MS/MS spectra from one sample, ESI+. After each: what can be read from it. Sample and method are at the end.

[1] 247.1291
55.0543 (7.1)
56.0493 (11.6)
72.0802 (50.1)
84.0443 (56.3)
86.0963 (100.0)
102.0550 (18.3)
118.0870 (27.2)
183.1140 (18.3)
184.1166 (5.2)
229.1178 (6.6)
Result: Tentatively H-glu-val-oh, CC(C)C(NC(=O)C(N)CCC(=O)O)C(=O)O or a related isomer (C10H18N2O5, [M+H]+). Likely class: Carboxylic acids and derivatives. Estimated probability 0.51. Eluted at 118 s.
Chance of each structure for C10H18N2O5 [M+H]+: H-glu-val-oh, CC(C)C(NC(=O)C(N)CCC(=O)O)C(=O)O 42%; gamma-glutamylvaline, CC(C)C(NC(=O)CCC(N)C(=O)O)C(=O)O 5%; none of these 53%
Fragment ions: 55.0543 = C4H7+; 56.0493 = C3H6N+; 72.0802 = C4H10N+; 84.0443 = C4H6NO+; 86.0963 = C5H12N+; 102.0550 = C4H8NO2+; 118.0870 = C5H12NO2+; 183.1140 = C9H15N2O2+; 229.1178 = C10H17N2O4+

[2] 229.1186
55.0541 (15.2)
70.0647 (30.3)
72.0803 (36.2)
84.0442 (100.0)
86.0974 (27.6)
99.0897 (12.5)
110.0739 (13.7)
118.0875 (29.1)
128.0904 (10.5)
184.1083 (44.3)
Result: Tentatively Pyroglutamylvaline, CC(C)C(NC(=O)C1CCC(=O)N1)C(=O)O or a related isomer (C10H16N2O4, [M+H]+). Likely class: Carboxylic acids and derivatives. This scan alone may not settle the call. Estimated probability 0.69. Eluted at 119 s.
Chance of each structure for C10H16N2O4 [M+H]+: Pyroglutamylvaline, CC(C)C(NC(=O)C1CCC(=O)N1)C(=O)O 39%; none of these 61%
Fragment ions: 55.0541 = C4H7+; 70.0647 = C4H8N+; 72.0803 = C4H10N+; 84.0442 = C4H6NO+; 86.0974 = C5H12N+

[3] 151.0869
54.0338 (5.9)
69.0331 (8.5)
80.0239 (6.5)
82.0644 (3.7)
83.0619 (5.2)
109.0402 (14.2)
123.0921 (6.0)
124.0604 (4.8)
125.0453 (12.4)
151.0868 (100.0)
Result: Tentative composition C8H11N2O+. Eluted at 120 s.

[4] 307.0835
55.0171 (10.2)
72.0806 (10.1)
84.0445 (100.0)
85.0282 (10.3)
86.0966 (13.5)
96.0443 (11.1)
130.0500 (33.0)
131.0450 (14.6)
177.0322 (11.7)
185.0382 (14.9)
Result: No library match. No confident formula. Low-mass fragments fit 96.0443 C5H6NO+, 86.0966 C5H12N+, 85.0282 C4H5O2+, 84.0445 C4H6NO+, 72.0806 C4H10N+. Possible markers: 84.0445 (glutamate or glutamine fragment). Eluted at 121 s.

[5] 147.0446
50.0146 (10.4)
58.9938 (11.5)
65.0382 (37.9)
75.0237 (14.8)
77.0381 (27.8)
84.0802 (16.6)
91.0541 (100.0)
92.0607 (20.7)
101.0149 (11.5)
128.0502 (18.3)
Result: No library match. No confident formula. Low-mass fragments fit 91.0541 C7H7+, 77.0381 C6H5+, 65.0382 C5H5+. Possible markers: 91.0541 (benzyl or tropylium). Eluted at 121 s.

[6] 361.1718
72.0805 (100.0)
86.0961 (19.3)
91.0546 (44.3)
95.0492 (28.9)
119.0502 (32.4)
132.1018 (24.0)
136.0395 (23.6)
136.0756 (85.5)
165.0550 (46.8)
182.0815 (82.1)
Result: Tentatively Val-Asn-Glu, CC(C)C(N)C(=O)NC(CC(N)=O)C(=O)NC(CCC(=O)O)C(=O)O or a related isomer (C14H24N4O7, [M+H]+). Estimated probability 0.52. Eluted at 122 s.
Chance of each structure for C14H24N4O7 [M+H]+: Val-Asn-Glu, CC(C)C(N)C(=O)NC(CC(N)=O)C(=O)NC(CCC(=O)O)C(=O)O 42%; none of these 58%
Fragment ions: 72.0805 = C4H10N+; 86.0961 = C5H12N+; 91.0546 = C7H7+; 95.0492 = C6H7O+; 119.0502 = C8H7O+; 132.1018 = C6H14NO2+; 136.0395 = C7H6NO2+; 136.0756 = C8H10NO+; 165.0550 = C9H9O3+; 182.0815 = C9H12NO3+

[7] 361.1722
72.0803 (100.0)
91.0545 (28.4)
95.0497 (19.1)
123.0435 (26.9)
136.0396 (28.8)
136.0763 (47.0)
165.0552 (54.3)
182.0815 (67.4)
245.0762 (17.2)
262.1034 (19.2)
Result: Tentatively Val-Asn-Glu, CC(C)C(N)C(=O)NC(CC(N)=O)C(=O)NC(CCC(=O)O)C(=O)O or a related isomer (C14H24N4O7, [M+H]+). Estimated probability 0.52. Eluted at 123 s.
Chance of each structure for C14H24N4O7 [M+H]+: Val-Asn-Glu, CC(C)C(N)C(=O)NC(CC(N)=O)C(=O)NC(CCC(=O)O)C(=O)O 42%; none of these 58%
Fragment ions: 72.0803 = C4H10N+; 91.0545 = C7H7+; 95.0497 = C6H7O+; 123.0435 = C7H7O2+; 136.0396 = C7H6NO2+; 136.0763 = C8H10NO+; 165.0552 = C9H9O3+; 182.0815 = C9H12NO3+; 245.0762 = C9H13N2O6+; 262.1034 = C9H16N3O6+

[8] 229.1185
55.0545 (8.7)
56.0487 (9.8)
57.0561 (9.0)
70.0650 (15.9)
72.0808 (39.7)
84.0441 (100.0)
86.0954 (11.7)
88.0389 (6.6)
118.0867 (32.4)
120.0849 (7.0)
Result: Composition C10H17N2O4+; not identified further. Likely class: Carboxylic acids and derivatives. This scan alone may not settle the call. Estimated probability 0.97. Eluted at 123 s.
Chance of each structure: Pyroglutamylvaline, CC(C)C(NC(=O)C1CCC(=O)N1)C(=O)O as [M+H]+ 15%; H-glu-val-oh, CC(C)C(NC(=O)C(N)CCC(=O)O)C(=O)O as [M+H-H2O]+ 6%; none of these 79%
Fragment ions: 55.0545 = C4H7+; 56.0487 = C3H6N+; 70.0650 = C4H8N+; 72.0808 = C4H10N+; 84.0441 = C4H6NO+; 88.0389 = C3H6NO2+; 118.0867 = C5H12NO2+

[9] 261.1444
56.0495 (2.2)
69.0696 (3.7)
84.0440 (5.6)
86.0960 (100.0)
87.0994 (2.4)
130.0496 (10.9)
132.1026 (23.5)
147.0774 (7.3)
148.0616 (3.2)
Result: [M+H]+ of C11H20N2O5; probably Leu-Glu, CC(C)CC(N)C(=O)NC(CCC(=O)O)C(=O)O or a near isomer. Likely class: Carboxylic acids and derivatives. Estimated probability 0.85. Eluted at 124 s.
Chance of each structure for C11H20N2O5 [M+H]+: Leu-Glu, CC(C)CC(N)C(=O)NC(CCC(=O)O)C(=O)O 85%; none of these 15%
Fragment ions: 84.0440 = C4H6NO+; 86.0960 = C5H12N+; 130.0496 = C5H8NO3+; 132.1026 = C6H14NO2+; 147.0774 = C5H11N2O3+

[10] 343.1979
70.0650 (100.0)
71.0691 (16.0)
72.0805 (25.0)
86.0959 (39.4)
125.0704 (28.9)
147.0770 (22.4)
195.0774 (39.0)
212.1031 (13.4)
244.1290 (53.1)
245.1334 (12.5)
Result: Tentatively Val-Pro-Gln, CC(C)C(N)C(=O)N1CCCC1C(=O)NC(CCC(N)=O)C(=O)O or a related isomer (C15H26N4O5, [M+H]+). Estimated probability 0.52. Eluted at 124 s.
Chance of each structure for C15H26N4O5 [M+H]+: Val-Pro-Gln, CC(C)C(N)C(=O)N1CCCC1C(=O)NC(CCC(N)=O)C(=O)O 52%; none of these 48%
Fragment ions: 70.0650 = C4H8N+; 72.0805 = C4H10N+; 86.0959 = C5H12N+; 125.0704 = C6H9N2O+; 147.0770 = C5H11N2O3+; 195.0774 = C9H11N2O3+; 212.1031 = C9H14N3O3+; 244.1290 = C10H18N3O4+

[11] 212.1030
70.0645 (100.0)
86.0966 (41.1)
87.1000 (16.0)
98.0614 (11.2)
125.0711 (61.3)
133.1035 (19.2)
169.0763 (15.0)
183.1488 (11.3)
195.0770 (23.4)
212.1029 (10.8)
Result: Ion C9H14N3O3+, likely [M+H]+ of C9H13N3O3; structure open. This scan alone may not settle the call. Estimated probability 0.79. Eluted at 125 s.
Chance of each structure for C9H13N3O3 [M+H]+: NC(=O)CC1NC(=O)C2CCCN2C1=O (in silico) 13%; none of these 87%
Fragment ions: 70.0645 = C4H8N+; 86.0966 = C5H12N+; 125.0711 = C6H9N2O+; 195.0770 = C9H11N2O3+; 212.1029 = C9H14N3O3+ (precursor)

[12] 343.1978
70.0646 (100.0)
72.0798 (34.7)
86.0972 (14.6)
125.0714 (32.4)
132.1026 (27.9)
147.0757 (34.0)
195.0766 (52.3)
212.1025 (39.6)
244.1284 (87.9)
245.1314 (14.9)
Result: Tentatively Val-Pro-Gln, CC(C)C(N)C(=O)N1CCCC1C(=O)NC(CCC(N)=O)C(=O)O or a related isomer (C15H26N4O5, [M+H]+). Estimated probability 0.52. Eluted at 126 s.
Chance of each structure for C15H26N4O5 [M+H]+: Val-Pro-Gln, CC(C)C(N)C(=O)N1CCCC1C(=O)NC(CCC(N)=O)C(=O)O 52%; none of these 48%
Fragment ions: 70.0646 = C4H8N+; 86.0972 = C5H12N+; 125.0714 = C6H9N2O+; 132.1026 = C6H14NO2+; 147.0757 = C5H11N2O3+; 195.0766 = C9H11N2O3+; 212.1025 = C9H14N3O3+

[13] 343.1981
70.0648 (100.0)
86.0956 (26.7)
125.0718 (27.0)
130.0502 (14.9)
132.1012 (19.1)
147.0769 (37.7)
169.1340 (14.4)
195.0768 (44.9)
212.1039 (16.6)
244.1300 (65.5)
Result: Tentatively Val-Pro-Gln, CC(C)C(N)C(=O)N1CCCC1C(=O)NC(CCC(N)=O)C(=O)O or a related isomer (C15H26N4O5, [M+H]+). Estimated probability 0.52. Eluted at 127 s.
Chance of each structure for C15H26N4O5 [M+H]+: Val-Pro-Gln, CC(C)C(N)C(=O)N1CCCC1C(=O)NC(CCC(N)=O)C(=O)O 52%; none of these 48%
Fragment ions: 70.0648 = C4H8N+; 86.0956 = C5H12N+; 125.0718 = C6H9N2O+; 130.0502 = C5H8NO3+; 132.1012 = C6H14NO2+; 147.0769 = C5H11N2O3+; 169.1340 = C9H17N2O+; 195.0768 = C9H11N2O3+; 212.1039 = C9H14N3O3+; 244.1300 = C10H18N3O4+

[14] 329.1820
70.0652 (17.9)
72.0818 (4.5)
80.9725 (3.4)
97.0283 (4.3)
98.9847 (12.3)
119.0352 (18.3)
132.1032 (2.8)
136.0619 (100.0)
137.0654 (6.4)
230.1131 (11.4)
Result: Tentative composition C14H25N4O5+. This ion alone may not settle the call. Eluted at 127 s.

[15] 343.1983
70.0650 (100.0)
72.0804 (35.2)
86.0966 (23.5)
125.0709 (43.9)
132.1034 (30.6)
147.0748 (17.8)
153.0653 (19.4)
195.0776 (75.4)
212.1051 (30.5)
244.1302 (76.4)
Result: Tentatively Val-Pro-Gln, CC(C)C(N)C(=O)N1CCCC1C(=O)NC(CCC(N)=O)C(=O)O or a related isomer (C15H26N4O5, [M+H]+). Estimated probability 0.52. Eluted at 127 s.
Chance of each structure for C15H26N4O5 [M+H]+: Val-Pro-Gln, CC(C)C(N)C(=O)N1CCCC1C(=O)NC(CCC(N)=O)C(=O)O 52%; none of these 48%
Fragment ions: 70.0650 = C4H8N+; 72.0804 = C4H10N+; 86.0966 = C5H12N+; 125.0709 = C6H9N2O+; 153.0653 = C7H9N2O2+; 195.0776 = C9H11N2O3+; 244.1302 = C10H18N3O4+

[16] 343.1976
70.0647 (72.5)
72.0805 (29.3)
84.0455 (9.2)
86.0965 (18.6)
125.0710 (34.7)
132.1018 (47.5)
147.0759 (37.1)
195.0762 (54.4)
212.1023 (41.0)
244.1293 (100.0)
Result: Tentatively Val-Pro-Gln, CC(C)C(N)C(=O)N1CCCC1C(=O)NC(CCC(N)=O)C(=O)O or a related isomer (C15H26N4O5, [M+H]+). Estimated probability 0.52. Eluted at 127 s.
Chance of each structure for C15H26N4O5 [M+H]+: Val-Pro-Gln, CC(C)C(N)C(=O)N1CCCC1C(=O)NC(CCC(N)=O)C(=O)O 52%; none of these 48%
Fragment ions: 70.0647 = C4H8N+; 72.0805 = C4H10N+; 84.0455 = C4H6NO+; 86.0965 = C5H12N+; 125.0710 = C6H9N2O+; 132.1018 = C6H14NO2+; 147.0759 = C5H11N2O3+; 195.0762 = C9H11N2O3+; 212.1023 = C9H14N3O3+; 244.1293 = C10H18N3O4+

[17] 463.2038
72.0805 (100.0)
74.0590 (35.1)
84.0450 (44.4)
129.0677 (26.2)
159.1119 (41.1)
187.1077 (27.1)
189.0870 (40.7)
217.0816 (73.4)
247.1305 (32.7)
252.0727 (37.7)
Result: Ion C18H31N4O10+, likely [M+H]+ of C18H30N4O10; structure open. Likely class: Polypeptides. Estimated probability 0.89. Eluted at 128 s.
Fragment ions: 72.0805 = C4H10N+; 84.0450 = C4H6NO+; 187.1077 = C8H15N2O3+; 189.0870 = C7H13N2O4+; 217.0816 = C8H13N2O5+; 252.0727 = C8H14NO8+

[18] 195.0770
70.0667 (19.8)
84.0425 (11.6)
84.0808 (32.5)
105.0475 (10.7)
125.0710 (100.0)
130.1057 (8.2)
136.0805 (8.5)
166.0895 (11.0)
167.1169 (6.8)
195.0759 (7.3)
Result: Composition C9H11N2O3+; not identified further. This scan alone may not settle the call. Estimated probability 0.96. Eluted at 128 s.
Fragment ions: 125.0710 = C6H9N2O+; 195.0759 = C9H11N2O3+ (precursor)

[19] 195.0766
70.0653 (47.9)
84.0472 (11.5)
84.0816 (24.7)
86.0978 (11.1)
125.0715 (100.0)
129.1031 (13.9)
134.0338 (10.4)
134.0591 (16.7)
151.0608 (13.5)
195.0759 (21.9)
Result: Composition C9H11N2O3+; not identified further. This scan alone may not settle the call. Estimated probability 0.97. Eluted at 129 s.
Fragment ions: 70.0653 = C4H8N+; 125.0715 = C6H9N2O+; 195.0759 = C9H11N2O3+ (precursor)

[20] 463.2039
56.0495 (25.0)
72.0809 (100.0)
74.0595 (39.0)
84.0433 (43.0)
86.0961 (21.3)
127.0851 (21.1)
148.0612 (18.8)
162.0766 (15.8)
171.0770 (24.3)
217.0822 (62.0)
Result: Ion C18H31N4O10+, likely [M+H]+ of C18H30N4O10; structure open. This scan alone may not settle the call. Estimated probability 0.87. Eluted at 129 s.
Fragment ions: 56.0495 = C3H6N+; 72.0809 = C4H10N+; 74.0595 = C3H8NO+; 86.0961 = C5H12N+; 148.0612 = C5H10NO4+; 162.0766 = C6H12NO4+; 171.0770 = C7H11N2O3+; 217.0822 = C8H13N2O5+

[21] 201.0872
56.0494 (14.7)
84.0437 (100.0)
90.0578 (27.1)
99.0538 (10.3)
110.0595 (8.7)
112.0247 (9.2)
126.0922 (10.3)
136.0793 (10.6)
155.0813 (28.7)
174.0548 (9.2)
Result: Tentative composition C8H13N2O4+. This scan alone may not settle the call. Estimated probability 0.88. Eluted at 129 s.
Fragment ions: 56.0494 = C3H6N+; 84.0437 = C4H6NO+; 110.0595 = C6H8NO+; 126.0922 = C7H12NO+; 155.0813 = C7H11N2O2+

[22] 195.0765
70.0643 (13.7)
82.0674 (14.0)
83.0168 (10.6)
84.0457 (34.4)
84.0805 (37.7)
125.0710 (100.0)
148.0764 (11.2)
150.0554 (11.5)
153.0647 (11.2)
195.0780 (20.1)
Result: Ion C9H11N2O3+, likely [M+H]+ of C9H10N2O3; structure open. Eluted at 129 s.

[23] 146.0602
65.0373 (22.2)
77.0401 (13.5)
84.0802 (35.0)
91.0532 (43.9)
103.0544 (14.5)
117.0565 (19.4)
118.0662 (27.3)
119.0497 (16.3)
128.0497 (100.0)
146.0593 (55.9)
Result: Composition C9H8NO+; not identified further. This scan alone may not settle the call. Estimated probability 0.98. Eluted at 130 s.
Fragment ions: 103.0544 = C8H7+; 117.0565 = C8H7N+•; 118.0662 = C8H8N+; 119.0497 = C8H7O+; 128.0497 = C9H6N+; 146.0593 = C9H8NO+ (precursor)

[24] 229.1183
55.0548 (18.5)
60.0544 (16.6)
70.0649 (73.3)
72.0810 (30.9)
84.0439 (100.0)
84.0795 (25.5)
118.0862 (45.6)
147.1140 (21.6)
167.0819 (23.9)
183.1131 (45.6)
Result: [M+H]+ of C10H16N2O4; probably Pyroglutamylvaline, CC(C)C(NC(=O)C1CCC(=O)N1)C(=O)O or a near isomer. Likely class: Carboxylic acids and derivatives. Estimated probability 0.75. Eluted at 130 s.
Chance of each structure for C10H16N2O4 [M+H]+: Pyroglutamylvaline, CC(C)C(NC(=O)C1CCC(=O)N1)C(=O)O 43%; none of these 57%
Fragment ions: 55.0548 = C4H7+; 70.0649 = C4H8N+; 72.0810 = C4H10N+; 84.0439 = C4H6NO+; 118.0862 = C5H12NO2+; 167.0819 = C8H11N2O2+; 183.1131 = C9H15N2O2+

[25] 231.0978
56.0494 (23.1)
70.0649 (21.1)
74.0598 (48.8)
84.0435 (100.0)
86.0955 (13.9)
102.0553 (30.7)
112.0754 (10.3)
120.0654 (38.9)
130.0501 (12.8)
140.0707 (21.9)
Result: Composition C9H15N2O5+; not identified further. Likely class: Carboxylic acids and derivatives. Estimated probability 1.00. Eluted at 131 s.
Chance of each structure: CC(O)C(NC(=O)C1CCC(=O)N1)C(=O)O as [M+H]+ 28%; Glu-Thr, CC(O)C(NC(=O)C(N)CCC(=O)O)C(=O)O as [M+H-H2O]+ 4%; none of these 68%
Fragment ions: 56.0494 = C3H6N+; 70.0649 = C4H8N+; 74.0598 = C3H8NO+; 102.0553 = C4H8NO2+; 112.0754 = C6H10NO+; 120.0654 = C4H10NO3+; 130.0501 = C5H8NO3+; 140.0707 = C7H10NO2+

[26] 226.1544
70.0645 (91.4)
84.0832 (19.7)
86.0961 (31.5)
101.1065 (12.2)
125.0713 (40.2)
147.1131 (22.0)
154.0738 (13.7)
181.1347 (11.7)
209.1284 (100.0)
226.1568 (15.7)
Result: Ion C11H20N3O2+, likely [M+H]+ of C11H19N3O2; structure open. Likely class: Carboxylic acids and derivatives. This scan alone may not settle the call. Estimated probability 0.78. Eluted at 132 s.
Fragment ions: 70.0645 = C4H8N+; 86.0961 = C5H12N+; 101.1065 = C5H13N2+; 125.0713 = C6H9N2O+; 147.1131 = C6H15N2O2+; 154.0738 = C7H10N2O2+•; 181.1347 = C10H17N2O+; 209.1284 = C11H17N2O2+; 226.1568 = C11H20N3O2+ (precursor)

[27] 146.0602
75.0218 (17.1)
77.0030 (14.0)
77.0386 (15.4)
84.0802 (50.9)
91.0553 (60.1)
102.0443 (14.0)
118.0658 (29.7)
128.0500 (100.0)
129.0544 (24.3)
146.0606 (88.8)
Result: Composition C9H8NO+; not identified further. This scan alone may not settle the call. Estimated probability 0.98. Eluted at 133 s.
Fragment ions: 77.0386 = C6H5+; 91.0553 = C7H7+; 118.0658 = C8H8N+; 128.0500 = C9H6N+; 146.0606 = C9H8NO+ (precursor)

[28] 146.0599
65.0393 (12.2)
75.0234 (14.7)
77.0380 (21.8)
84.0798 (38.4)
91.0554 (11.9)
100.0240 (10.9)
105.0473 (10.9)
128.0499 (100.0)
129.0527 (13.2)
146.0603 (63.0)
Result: Composition C9H8NO+; not identified further. Likely class: Isoquinolines and derivatives. This scan alone may not settle the call. Estimated probability 0.98. Eluted at 134 s.
Fragment ions: 65.0393 = C5H5+; 77.0380 = C6H5+; 128.0499 = C9H6N+; 146.0603 = C9H8NO+ (precursor)

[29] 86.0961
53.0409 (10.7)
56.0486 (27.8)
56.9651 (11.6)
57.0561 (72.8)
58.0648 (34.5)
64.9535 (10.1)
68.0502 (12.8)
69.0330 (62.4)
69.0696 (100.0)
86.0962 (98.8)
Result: Composition C5H12N+; not identified further. Possibly formed in the source. Eluted at 134 s.

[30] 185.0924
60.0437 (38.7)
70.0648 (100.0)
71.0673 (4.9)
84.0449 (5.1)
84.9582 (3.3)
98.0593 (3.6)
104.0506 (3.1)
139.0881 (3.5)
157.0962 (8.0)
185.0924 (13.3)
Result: Ion C8H13N2O3+, likely [M+H]+ of C8H12N2O3; structure open. Likely class: Carboxylic acids and derivatives. This scan alone may not settle the call. Estimated probability 0.80. Eluted at 134 s.
Chance of each structure for C8H12N2O3 [M+H]+: O=C1NC(CO)C(=O)N2CCCC12 28%; O=C1C(CO)NC(=O)N2CCCC12 7%; none of these 65%
Fragment ions: 60.0437 = C2H6NO+; 70.0648 = C4H8N+; 84.0449 = C4H6NO+; 185.0924 = C8H13N2O3+ (precursor)

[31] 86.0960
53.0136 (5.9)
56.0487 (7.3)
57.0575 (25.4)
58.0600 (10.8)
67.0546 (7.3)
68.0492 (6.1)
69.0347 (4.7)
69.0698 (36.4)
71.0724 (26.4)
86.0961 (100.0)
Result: Ion C5H12N+, likely [M+H]+ of C5H11N; structure open. Estimated probability 0.86. Eluted at 134 s.
Chance of each structure for C5H11N [M+H]+: pentan-2-imine, CCCC(C)=N 5%; 2-methylbutan-1-imine, CCC(C)C=N 5%; none of these 90%
Fragment ions: 56.0487 = C3H6N+; 69.0698 = C5H9+; 86.0961 = C5H12N+ (precursor)

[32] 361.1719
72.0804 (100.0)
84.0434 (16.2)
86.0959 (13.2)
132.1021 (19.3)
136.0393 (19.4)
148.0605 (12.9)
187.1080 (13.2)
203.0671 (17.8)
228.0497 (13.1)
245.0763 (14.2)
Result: Tentatively Val-Asn-Glu, CC(C)C(N)C(=O)NC(CC(N)=O)C(=O)NC(CCC(=O)O)C(=O)O or a related isomer (C14H24N4O7, [M+H]+). Estimated probability 0.52. Eluted at 135 s.
Chance of each structure for C14H24N4O7 [M+H]+: Val-Asn-Glu, CC(C)C(N)C(=O)NC(CC(N)=O)C(=O)NC(CCC(=O)O)C(=O)O 42%; none of these 58%
Fragment ions: 72.0804 = C4H10N+; 86.0959 = C5H12N+; 132.1021 = C6H14NO2+; 136.0393 = C7H6NO2+; 148.0605 = C5H10NO4+; 187.1080 = C8H15N2O3+; 203.0671 = C7H11N2O5+; 228.0497 = C9H10NO6+; 245.0763 = C9H13N2O6+

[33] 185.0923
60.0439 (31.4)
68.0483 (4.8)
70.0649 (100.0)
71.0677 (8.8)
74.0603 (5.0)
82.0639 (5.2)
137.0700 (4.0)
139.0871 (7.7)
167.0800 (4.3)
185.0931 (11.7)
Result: Ion C8H13N2O3+, likely [M+H]+ of C8H12N2O3; structure open. Likely class: Carboxylic acids and derivatives. This scan alone may not settle the call. Estimated probability 0.84. Eluted at 136 s.
Chance of each structure for C8H12N2O3 [M+H]+: O=C1NC(CO)C(=O)N2CCCC12 28%; O=C1C(CO)NC(=O)N2CCCC12 7%; none of these 65%
Fragment ions: 60.0439 = C2H6NO+; 70.0649 = C4H8N+; 74.0603 = C3H8NO+; 139.0871 = C7H11N2O+; 185.0931 = C8H13N2O3+ (precursor)

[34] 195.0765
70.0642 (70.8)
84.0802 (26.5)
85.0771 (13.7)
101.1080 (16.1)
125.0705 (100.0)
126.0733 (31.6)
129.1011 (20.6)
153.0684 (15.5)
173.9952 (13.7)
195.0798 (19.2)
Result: Ion C9H11N2O3+, likely [M+H]+ of C9H10N2O3; structure open. Eluted at 136 s.

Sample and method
Source: Pseudomonas aeruginosa
MS platform: timsTOF Pro
Study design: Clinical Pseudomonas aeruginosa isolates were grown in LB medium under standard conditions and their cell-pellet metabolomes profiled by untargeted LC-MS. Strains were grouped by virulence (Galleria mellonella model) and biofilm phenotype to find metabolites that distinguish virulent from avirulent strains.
Sample: method: reversed-phase C18 LC-MS, ESI positive, timsTOF Pro; material: bacterial cell pellet; time: grown to OD600 about 2; strain: isolate MHH17704; extract: methanol; medium: LB medium
Project: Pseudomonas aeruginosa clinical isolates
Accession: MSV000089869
